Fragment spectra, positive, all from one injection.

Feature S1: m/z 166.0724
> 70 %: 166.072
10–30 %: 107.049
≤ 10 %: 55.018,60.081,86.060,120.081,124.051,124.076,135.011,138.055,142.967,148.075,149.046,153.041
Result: C6H8N5O+; most likely C6H7N5O as [M+H]+. No structure assigned. Retention time: 101 s.

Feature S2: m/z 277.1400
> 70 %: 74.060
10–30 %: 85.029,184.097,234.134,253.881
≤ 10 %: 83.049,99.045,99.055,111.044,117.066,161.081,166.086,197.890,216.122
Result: Ion formula probably C11H21N2O6+. Likely class: Carboxylic acids and derivatives. Retention time: 121 s.
Annotated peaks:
- 74.060 C3H8NO+
- 83.049 C5H7O+
- 85.029 C4H5O2+
- 99.045 C5H7O2+
- 99.055 C4H7N2O+
- 111.044 C6H7O2+
- 117.066 C4H9N2O2+
- 161.081 C7H13O4+
- 166.086 C9H12NO2+
- 184.097 C9H14NO3+ loss of C2H7NO3
- 216.122 C10H18NO4+ loss of CH3NO2
- 234.134 C10H20NO5+ loss of HNCO

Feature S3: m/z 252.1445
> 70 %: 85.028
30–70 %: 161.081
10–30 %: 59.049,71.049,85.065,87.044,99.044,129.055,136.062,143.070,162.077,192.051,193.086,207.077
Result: C10H22NO6+; most likely C10H18O6 as [M+NH4]+. No structure assigned. Retention time: 128 s.
Annotated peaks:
- 59.049 C3H7O+
- 71.049 C4H7O+
- 85.028 C4H5O2+
- 85.065 C5H9O+
- 87.044 C4H7O2+
- 99.044 C5H7O2+
- 129.055 C6H9O3+
- 143.070 C7H11O3+
- 161.081 C7H13O4+ loss of C3H9NO2

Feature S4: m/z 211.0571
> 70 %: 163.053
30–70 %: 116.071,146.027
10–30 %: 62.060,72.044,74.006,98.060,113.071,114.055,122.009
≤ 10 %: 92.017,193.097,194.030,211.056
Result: C6H15N2O2S2+; most likely C6H14N2O2S2 as [M+H]+. No structure assigned. Retention time: 129 s.
Possible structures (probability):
- CSSCC(N)C(=O)NCCO as [M+H]+ (in silico) 0.11
- methyl 2-[bis(methylsulfanyl)methylideneamino]acetate, COC(=O)CN=C(SC)SC as [M+NH4]+ 0.03
- something else 0.86
Annotated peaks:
- 62.060 C2H8NO+
- 72.044 C3H6NO+
- 74.006 C2H4NS+
- 92.017 C2H6NOS+
- 98.060 C5H8NO+
- 113.071 C5H9N2O+ loss of CH6OS2
- 114.055 C5H8NO2+ loss of CH7NS2
- 116.071 C5H10NO2+ loss of CH5NS2
- 122.009 C3H8NS2+ loss of C3H7NO2
- 146.027 C5H8NO2S+ loss of CH7NS
- 163.053 C5H11N2O2S+ loss of CH4S
- 211.056 C6H15N2O2S2+ (precursor)

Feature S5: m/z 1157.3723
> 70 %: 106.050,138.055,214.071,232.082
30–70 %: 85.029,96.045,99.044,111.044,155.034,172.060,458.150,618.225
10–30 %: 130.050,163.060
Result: Fragments with one fitting formula: 130.050 C5H8NO3+, 111.044 C6H7O2+, 106.050 C3H8NO3+, 99.044 C5H7O2+, 96.045 C5H6NO+, 85.029 C4H5O2+. Retention time: 133 s.

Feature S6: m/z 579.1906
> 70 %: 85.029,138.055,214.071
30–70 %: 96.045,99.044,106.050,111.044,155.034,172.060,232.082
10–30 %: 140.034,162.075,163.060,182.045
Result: Fragments with one fitting formula: 140.034 C6H6NO3+, 111.044 C6H7O2+, 106.050 C3H8NO3+, 99.044 C5H7O2+, 96.045 C5H6NO+, 85.029 C4H5O2+. Retention time: 134 s.

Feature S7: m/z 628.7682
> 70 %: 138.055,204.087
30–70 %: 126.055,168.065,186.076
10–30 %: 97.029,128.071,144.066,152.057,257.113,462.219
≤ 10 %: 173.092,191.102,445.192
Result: Fragments with one fitting formula: 173.092 C7H13N2O3+, 144.066 C6H10NO3+, 128.071 C6H10NO2+, 126.055 C6H8NO2+, 97.029 C5H5O2+. Retention time: 136 s.

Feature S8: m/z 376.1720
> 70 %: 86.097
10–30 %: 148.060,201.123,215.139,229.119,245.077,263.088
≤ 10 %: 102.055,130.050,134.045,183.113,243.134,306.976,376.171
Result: [M+H]+ of C15H25N3O8; a weak lead is Ile-Asp-Glu, CCC(C)C(N)C(=O)NC(CC(=O)O)C(=O)NC(CCC(=O)O)C(=O)O or something close to it. Retention time: 139 s.
Possible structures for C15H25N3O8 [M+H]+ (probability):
- Ile-Asp-Glu, CCC(C)C(N)C(=O)NC(CC(=O)O)C(=O)NC(CCC(=O)O)C(=O)O 0.38
- Leu-Asp-Glu, CC(C)CC(N)C(=O)NC(CC(=O)O)C(=O)NC(CCC(=O)O)C(=O)O 0.05
- something else 0.57
Annotated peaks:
- 86.097 C5H12N+
- 102.055 C4H8NO2+
- 130.050 C5H8NO3+
- 134.045 C4H8NO4+
- 148.060 C5H10NO4+
- 183.113 C9H15N2O2+
- 201.123 C9H17N2O3+
- 215.139 C10H19N2O3+
- 229.119 C10H17N2O4+
- 243.134 C11H19N2O4+
- 245.077 C9H13N2O6+
- 263.088 C9H15N2O7+
- 376.171 C15H26N3O8+ (precursor)

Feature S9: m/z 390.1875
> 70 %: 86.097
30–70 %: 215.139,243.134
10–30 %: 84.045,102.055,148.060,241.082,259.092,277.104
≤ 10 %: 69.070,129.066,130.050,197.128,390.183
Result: [M+H]+ of C16H27N3O8; a weak lead is Leu-Glu-Glu, CC(C)CC(N)C(=O)NC(CCC(=O)O)C(=O)NC(CCC(=O)O)C(=O)O or something close to it. Retention time: 141 s.
Possible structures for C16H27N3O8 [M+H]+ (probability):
- Leu-Glu-Glu, CC(C)CC(N)C(=O)NC(CCC(=O)O)C(=O)NC(CCC(=O)O)C(=O)O 0.40
- Ile-Glu-Glu, CCC(C)C(N)C(=O)NC(CCC(=O)O)C(=O)NC(CCC(=O)O)C(=O)O 0.06
- something else 0.54
Annotated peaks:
- 84.045 C4H6NO+
- 86.097 C5H12N+
- 102.055 C4H8NO2+
- 130.050 C5H8NO3+
- 148.060 C5H10NO4+
- 197.128 C10H17N2O2+
- 215.139 C10H19N2O3+
- 241.082 C10H13N2O5+
- 243.134 C11H19N2O4+
- 259.092 C10H15N2O6+
- 277.104 C10H17N2O7+
- 390.183 C16H28N3O8+ (precursor)

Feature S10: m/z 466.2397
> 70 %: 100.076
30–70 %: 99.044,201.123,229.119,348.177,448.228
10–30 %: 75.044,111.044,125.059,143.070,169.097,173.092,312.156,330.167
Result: Precursor loses H2O to 448.228. Tentative formulas, best first: C19H36N3O10+, score 0.52. If right, neutral C19H35N3O10, [M+H]+. Assuming C19H36N3O10+: fragments: 448.228 C19H34N3O9+, 348.177 C14H26N3O7+, 330.167 C14H24N3O6+, 229.119 C10H17N2O4+, 201.123 C9H17N2O3+, 173.092 C7H13N2O3+, 169.097 C8H13N2O2+, 143.070 C7H11O3+, 125.059 C7H9O2+, 111.044 C6H7O2+, 100.076 C5H10NO+, 99.044 C5H7O2+, 75.044 C3H7O2+. Retention time: 142 s.

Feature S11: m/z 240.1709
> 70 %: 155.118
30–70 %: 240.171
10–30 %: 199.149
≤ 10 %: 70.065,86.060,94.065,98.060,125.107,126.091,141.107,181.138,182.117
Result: C12H22N3O2+; most likely C12H21N3O2 as [M+H]+. No structure assigned. Retention time: 147 s.
Annotated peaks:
- 98.060 C5H8NO+
- 155.118 C8H15N2O+ loss of C4H7NO
- 240.171 C12H22N3O2+ (precursor)

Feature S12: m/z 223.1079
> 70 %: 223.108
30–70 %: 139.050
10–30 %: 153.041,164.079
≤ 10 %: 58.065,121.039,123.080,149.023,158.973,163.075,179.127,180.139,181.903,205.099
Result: C11H15N2O3+; most likely C11H14N2O3 as [M+H]+. No structure assigned. Retention time: 148 s.
Annotated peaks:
- 58.065 C3H8N+
- 121.039 C6H5N2O+
- 123.080 C8H11O+
- 139.050 C6H7N2O2+ loss of C5H8O
- 149.023 C8H5O3+ loss of C3H10N2
- 163.075 C10H11O2+ loss of CH4N2O
- 223.108 C11H15N2O3+ (precursor)

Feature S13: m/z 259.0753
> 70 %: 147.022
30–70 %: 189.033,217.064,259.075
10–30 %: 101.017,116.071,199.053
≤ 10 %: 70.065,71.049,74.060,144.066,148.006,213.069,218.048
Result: C10H15N2O4S+; most likely C10H14N2O4S as [M+H]+. No structure assigned. Retention time: 155 s.
Annotated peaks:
- 71.049 C4H7O+
- 74.060 C3H8NO+
- 101.017 C3H5N2S+
- 116.071 C5H10NO2+
- 147.022 C4H7N2O2S+
- 148.006 C4H6NO3S+
- 189.033 C6H9N2O3S+ loss of C4H6O
- 199.053 C8H11N2O2S+ loss of C2H4O2
- 217.064 C8H13N2O3S+ loss of C2H2O
- 259.075 C10H15N2O4S+ (precursor)

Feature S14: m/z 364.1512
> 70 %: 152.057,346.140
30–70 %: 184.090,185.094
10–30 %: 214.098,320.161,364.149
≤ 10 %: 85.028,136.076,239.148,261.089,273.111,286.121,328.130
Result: Precursor loses H2O to 346.140, CO2 to 320.161. Fragments with one fitting formula: 136.076 C8H10NO+, 85.028 C4H5O2+. Retention time: 160 s.

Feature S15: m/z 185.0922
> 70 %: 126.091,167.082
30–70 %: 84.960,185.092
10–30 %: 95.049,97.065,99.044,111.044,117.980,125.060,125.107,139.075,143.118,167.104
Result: Ion formula probably C8H13N2O3+. Retention time: 164 s.
Annotated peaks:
- 95.049 C6H7O+ loss of C2H6N2O2
- 97.065 C6H9O+ loss of C2H4N2O2
- 99.044 C5H7O2+ loss of C3H6N2O
- 111.044 C6H7O2+ loss of C2H6N2O
- 125.060 C7H9O2+ loss of CH4N2O
- 126.091 C7H12NO+ loss of CHNO2
- 167.082 C8H11N2O2+ loss of H2O
- 185.092 C8H13N2O3+ (precursor)

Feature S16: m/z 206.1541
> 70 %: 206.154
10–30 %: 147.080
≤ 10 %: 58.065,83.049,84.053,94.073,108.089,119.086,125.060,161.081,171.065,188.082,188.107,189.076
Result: Composition C13H20NO+; not identified further. Retention time: 171 s.

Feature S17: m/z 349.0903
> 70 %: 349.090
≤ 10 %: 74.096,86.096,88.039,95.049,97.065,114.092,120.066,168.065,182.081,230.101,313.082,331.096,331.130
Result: Fragments with one fitting formula: 120.066 C4H10NO3+, 114.092 C6H12NO+, 97.065 C6H9O+, 88.039 C3H6NO2+, 86.096 C5H12N+, 74.096 C4H12N+. Commonly read as 86.096 (leucine or isoleucine immonium), though other structures fit. Retention time: 181 s.

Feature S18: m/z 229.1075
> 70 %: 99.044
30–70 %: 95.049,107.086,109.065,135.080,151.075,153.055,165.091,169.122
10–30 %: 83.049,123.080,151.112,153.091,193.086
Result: C11H17O5+; most likely C11H16O5 as [M+H]+. No structure assigned. This scan alone may not settle the call. Retention time: 198 s.
Annotated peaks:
- 83.049 C5H7O+
- 95.049 C6H7O+
- 99.044 C5H7O2+
- 107.086 C8H11+
- 109.065 C7H9O+
- 123.080 C8H11O+
- 135.080 C9H11O+ loss of C2H6O4
- 151.075 C9H11O2+ loss of C2H6O3
- 151.112 C10H15O+ loss of CH2O4
- 153.055 C8H9O3+ loss of C3H8O2
- 153.091 C9H13O2+ loss of C2H4O3
- 165.091 C10H13O2+ loss of CH2O2 + H2O
- 193.086 C11H13O3+ loss of 2 H2O

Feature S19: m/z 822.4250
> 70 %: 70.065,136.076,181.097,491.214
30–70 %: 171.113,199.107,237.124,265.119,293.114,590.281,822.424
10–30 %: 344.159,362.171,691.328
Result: Fragments with one fitting formula: 171.113 C8H15N2O2+, 136.076 C8H10NO+, 70.065 C4H8N+. Commonly read as 136.076 (tyrosine immonium), 70.065 (proline immonium), though other structures fit. Retention time: 217 s.

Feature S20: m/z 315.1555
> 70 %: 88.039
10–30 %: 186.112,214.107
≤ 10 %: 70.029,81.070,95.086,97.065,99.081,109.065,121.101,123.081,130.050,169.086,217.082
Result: C14H23N2O6+; most likely C14H22N2O6 as [M+H]+. No structure assigned. Retention time: 240 s.
Annotated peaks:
- 70.029 C3H4NO+
- 81.070 C6H9+
- 88.039 C3H6NO2+
- 95.086 C7H11+
- 97.065 C6H9O+
- 99.081 C6H11O+
- 109.065 C7H9O+
- 121.101 C9H13+
- 123.081 C8H11O+
- 130.050 C5H8NO3+
- 169.086 C9H13O3+
- 186.112 C9H16NO3+
- 214.107 C10H16NO4+
- 217.082 C8H13N2O5+ loss of C6H10O

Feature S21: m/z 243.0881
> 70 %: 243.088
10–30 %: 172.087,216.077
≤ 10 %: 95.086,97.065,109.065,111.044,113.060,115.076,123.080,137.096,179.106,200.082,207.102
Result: [M+H]+ of C12H10N4O2; best candidate, uncertain: lumichrome, Cc1cc2nc3[nH]c(=O)[nH]c(=O)c3nc2cc1C. Retention time: 249 s.

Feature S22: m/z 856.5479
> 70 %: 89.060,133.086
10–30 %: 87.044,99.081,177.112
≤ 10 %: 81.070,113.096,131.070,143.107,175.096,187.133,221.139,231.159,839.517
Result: Ion formula probably C38H82NO19+. Likely class: Organooxygen compounds. Retention time: 263 s.
Possible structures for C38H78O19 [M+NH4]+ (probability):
- CCC(CO)(COCCOCCOCCOCCOCCOCCOCCOCCO)COCCOCCOCCOCCOCCOCCOCCOCCO (in silico) 0.08
- OCCOCCOCCOCCOCCOCCOCCOCCOCCCCOCCOCCOCCOCCOCCOCCOCCOCCOCCO 0.04
- something else 0.88
Annotated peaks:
- 81.070 C6H9+
- 87.044 C4H7O2+
- 89.060 C4H9O2+
- 99.081 C6H11O+
- 113.096 C7H13O+
- 131.070 C6H11O3+
- 133.086 C6H13O3+
- 143.107 C8H15O2+
- 177.112 C8H17O4+
- 231.159 C12H23O4+
- 839.517 C38H79O19+ loss of NH3

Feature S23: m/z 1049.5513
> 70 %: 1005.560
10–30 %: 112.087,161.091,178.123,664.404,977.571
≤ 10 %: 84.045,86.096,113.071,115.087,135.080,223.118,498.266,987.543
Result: Precursor loses CO2 to 1005.560. Fragments with one fitting formula: 161.091 C6H13N2O3+, 135.080 C9H11O+, 115.087 C5H11N2O+, 113.071 C5H9N2O+, 86.096 C5H12N+, 84.045 C4H6NO+. Retention time: 289 s.

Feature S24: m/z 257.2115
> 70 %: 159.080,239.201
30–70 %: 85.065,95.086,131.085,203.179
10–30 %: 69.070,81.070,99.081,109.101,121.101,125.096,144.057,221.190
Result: Composition C15H29O3+; not identified further. Retention time: 314 s.
Annotated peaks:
- 69.070 C5H9+
- 81.070 C6H9+
- 85.065 C5H9O+
- 95.086 C7H11+
- 99.081 C6H11O+
- 109.101 C8H13+
- 121.101 C9H13+
- 125.096 C8H13O+
- 131.085 C10H11+
- 203.179 C15H23+ loss of 3 H2O
- 221.190 C15H25O+ loss of 2 H2O
- 239.201 C15H27O2+ loss of H2O

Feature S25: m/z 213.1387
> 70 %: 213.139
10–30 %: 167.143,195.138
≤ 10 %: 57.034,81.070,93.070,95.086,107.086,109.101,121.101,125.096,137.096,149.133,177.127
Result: Fragments with one fitting formula: 149.133 C11H17+, 121.101 C9H13+, 109.101 C8H13+, 107.086 C8H11+, 93.070 C7H9+, 81.070 C6H9+. Retention time: 325 s.

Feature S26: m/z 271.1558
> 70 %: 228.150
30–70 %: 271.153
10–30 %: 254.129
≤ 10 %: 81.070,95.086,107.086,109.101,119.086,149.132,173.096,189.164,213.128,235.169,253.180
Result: Precursor loses NH3 to 254.129, HNCO to 228.150. Tentative formulas, best first: C15H19N4O+, score 0.87. If right, neutral C15H18N4O, [M+H]+. Assuming C15H19N4O+: main product ions: 254.129 C15H16N3O+, 228.150 C14H18N3+, 173.096 C12H13O+, 149.132 C11H17+, 109.101 C8H13+, 95.086 C7H11+. Retention time: 331 s.

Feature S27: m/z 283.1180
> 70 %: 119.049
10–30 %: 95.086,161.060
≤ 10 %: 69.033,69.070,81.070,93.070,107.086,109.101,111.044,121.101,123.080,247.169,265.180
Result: C14H19O6+; most likely C14H18O6 as [M+H]+. No structure assigned. Retention time: 343 s.
Annotated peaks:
- 69.033 C4H5O+
- 69.070 C5H9+
- 81.070 C6H9+
- 93.070 C7H9+
- 95.086 C7H11+
- 107.086 C8H11+
- 109.101 C8H13+
- 111.044 C6H7O2+
- 119.049 C8H7O+
- 121.101 C9H13+
- 123.080 C8H11O+
- 161.060 C10H9O2+

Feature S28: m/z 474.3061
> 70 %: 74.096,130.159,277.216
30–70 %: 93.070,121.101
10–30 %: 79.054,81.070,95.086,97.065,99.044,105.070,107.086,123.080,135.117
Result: Composition C24H44NO8+; not identified further. This scan alone may not settle the call. Retention time: 354 s.
Annotated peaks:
- 79.054 C6H7+
- 81.070 C6H9+
- 93.070 C7H9+
- 95.086 C7H11+
- 97.065 C6H9O+
- 99.044 C5H7O2+
- 105.070 C8H9+
- 107.086 C8H11+
- 121.101 C9H13+
- 123.080 C8H11O+
- 135.117 C10H15+
- 277.216 C18H29O2+

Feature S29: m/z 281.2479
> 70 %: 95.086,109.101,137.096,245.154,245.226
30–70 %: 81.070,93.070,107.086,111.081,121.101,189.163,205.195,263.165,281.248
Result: C18H33O2+; most likely C18H32O2 as [M+H]+. No structure assigned. Retention time: 356 s.
Annotated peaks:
- 81.070 C6H9+
- 93.070 C7H9+
- 95.086 C7H11+
- 107.086 C8H11+
- 109.101 C8H13+
- 111.081 C7H11O+
- 121.101 C9H13+
- 137.096 C9H13O+
- 205.195 C15H25+ loss of C3H8O2
- 245.226 C18H29+ loss of 2 H2O
- 281.248 C18H33O2+ (precursor)

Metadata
Study organism: Cyanobacteria
MS platform: Q Exactive
Preparation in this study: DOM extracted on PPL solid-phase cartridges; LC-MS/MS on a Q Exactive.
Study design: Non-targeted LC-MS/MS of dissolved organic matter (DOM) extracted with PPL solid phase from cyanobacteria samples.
Extract: PPL solid phase extraction
Material: dissolved organic matter PPL extract
Study: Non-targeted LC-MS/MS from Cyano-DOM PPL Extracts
